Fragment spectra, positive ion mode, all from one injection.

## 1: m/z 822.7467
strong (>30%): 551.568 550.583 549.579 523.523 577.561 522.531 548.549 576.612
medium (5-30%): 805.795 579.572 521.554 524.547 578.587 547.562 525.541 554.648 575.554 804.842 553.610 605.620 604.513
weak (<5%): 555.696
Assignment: Ion formula probably C51H98NO6+. The selected precursor is its M+2 isotope peak. Eluted at 27.4 min.

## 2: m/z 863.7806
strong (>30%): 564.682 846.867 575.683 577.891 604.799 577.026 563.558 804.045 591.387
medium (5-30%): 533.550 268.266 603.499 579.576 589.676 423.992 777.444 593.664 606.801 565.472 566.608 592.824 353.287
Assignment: Ion formula probably C53H103N2O6+. This ion alone may not settle the call. Eluted at 27.8 min.

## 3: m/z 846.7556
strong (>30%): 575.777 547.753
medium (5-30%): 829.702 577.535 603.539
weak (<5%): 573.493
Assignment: Ion formula probably C53H100NO6+. A better scan would help confirm this. Much of the strong signal is not assigned to this ion. Eluted at 27.3 min.

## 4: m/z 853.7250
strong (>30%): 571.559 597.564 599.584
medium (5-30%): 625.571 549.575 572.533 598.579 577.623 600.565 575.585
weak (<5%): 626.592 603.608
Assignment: Ion formula C53H98NaO6+; adduct and structure open. A better scan would help confirm this. Eluted at 27.8 min.

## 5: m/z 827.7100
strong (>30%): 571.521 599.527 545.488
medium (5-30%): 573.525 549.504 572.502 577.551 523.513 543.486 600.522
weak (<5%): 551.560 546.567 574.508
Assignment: Ion formula C51H96NaO6+; adduct and structure open. A better scan would help confirm this. Eluted at 27.8 min.

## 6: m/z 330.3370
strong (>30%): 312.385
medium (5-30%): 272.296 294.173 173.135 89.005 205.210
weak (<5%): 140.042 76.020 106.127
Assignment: Ion formula C20H44NO2+; adduct and structure open. Much of the strong signal is not assigned to this ion. Eluted at 27.6 min.

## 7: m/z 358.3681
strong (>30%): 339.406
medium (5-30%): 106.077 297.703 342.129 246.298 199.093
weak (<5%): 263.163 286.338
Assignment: Ion formula probably C22H48NO2+. Eluted at 27.6 min.

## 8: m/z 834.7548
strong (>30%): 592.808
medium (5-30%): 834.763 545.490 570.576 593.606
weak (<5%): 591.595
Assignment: Ion formula probably C52H100NO6+. A better scan would help confirm this. Much of the strong signal is not assigned to this ion. Eluted at 27.8 min.

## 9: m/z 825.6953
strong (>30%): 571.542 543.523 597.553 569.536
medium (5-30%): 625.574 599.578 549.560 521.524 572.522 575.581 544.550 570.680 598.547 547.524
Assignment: Ion formula C51H94NaO6+; adduct and structure open. A better scan would help confirm this. Eluted at 27.3 min.

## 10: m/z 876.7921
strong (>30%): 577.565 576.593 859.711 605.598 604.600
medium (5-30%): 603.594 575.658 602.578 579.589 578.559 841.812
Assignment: Ion formula probably C55H104NO6+. The selected precursor is its M+2 isotope peak. Eluted at 27.8 min.

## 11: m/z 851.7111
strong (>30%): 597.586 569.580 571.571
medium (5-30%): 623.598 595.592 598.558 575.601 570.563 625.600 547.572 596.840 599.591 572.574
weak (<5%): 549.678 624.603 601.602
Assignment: Ion formula C53H96NaO6+; adduct and structure open. A better scan would help confirm this. Eluted at 27.4 min.

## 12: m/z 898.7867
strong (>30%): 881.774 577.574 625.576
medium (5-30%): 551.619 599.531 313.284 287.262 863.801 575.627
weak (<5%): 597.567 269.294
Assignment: Ion formula probably C57H104NO6+. Eluted at 27.7 min.

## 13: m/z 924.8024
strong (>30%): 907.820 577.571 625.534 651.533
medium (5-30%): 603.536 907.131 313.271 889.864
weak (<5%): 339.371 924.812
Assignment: Ion formula C59H106NO6+; adduct and structure open. Eluted at 27.7 min.

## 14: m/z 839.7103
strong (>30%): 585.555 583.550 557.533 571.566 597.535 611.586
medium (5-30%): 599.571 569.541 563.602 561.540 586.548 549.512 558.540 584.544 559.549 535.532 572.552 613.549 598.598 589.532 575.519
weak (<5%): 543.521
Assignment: Ion formula probably C52H96NaO6+. This ion alone may not settle the call. Eluted at 27.6 min.

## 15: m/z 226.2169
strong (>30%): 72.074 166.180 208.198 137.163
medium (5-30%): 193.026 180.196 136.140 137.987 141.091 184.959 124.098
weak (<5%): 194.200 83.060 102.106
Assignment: Ion formula probably C14H28NO+. A better scan would help confirm this. Much of the strong signal is not assigned to this ion. Eluted at 27.5 min.

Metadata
Species: Homo sapiens
MS platform: LTQ Orbitrap Velos
Study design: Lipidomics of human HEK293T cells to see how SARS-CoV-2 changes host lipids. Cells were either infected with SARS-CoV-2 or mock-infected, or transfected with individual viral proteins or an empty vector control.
This injection: strain: HEK293T; time: 48 h; treatment: empty vector control (PLVX); material: cells
Data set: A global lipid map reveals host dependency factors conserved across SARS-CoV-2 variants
